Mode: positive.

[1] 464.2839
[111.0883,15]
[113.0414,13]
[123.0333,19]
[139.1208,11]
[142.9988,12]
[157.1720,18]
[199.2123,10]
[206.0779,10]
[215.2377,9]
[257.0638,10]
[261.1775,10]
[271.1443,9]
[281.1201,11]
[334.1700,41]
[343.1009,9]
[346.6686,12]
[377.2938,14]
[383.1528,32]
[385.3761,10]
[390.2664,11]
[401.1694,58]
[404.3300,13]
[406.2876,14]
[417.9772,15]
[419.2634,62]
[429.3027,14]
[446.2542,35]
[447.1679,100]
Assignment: Precursor loses CH3NO to 419.2634. tR 0.4 min.

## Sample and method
Source: Homo sapiens
MS platform: LTQ Orbitrap Velos
Sample: treatment: mock infection; material: primary human microvascular endothelial cells; method: lipidomics, positive mode, HSS T3 column, LTQ Orbitrap Velos; time: 0 h; extract: MPLEx chloroform phase (lipids)
Dataset: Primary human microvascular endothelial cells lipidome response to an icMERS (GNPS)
Tags: omics, lipidomics, MERS-CoV
Accession: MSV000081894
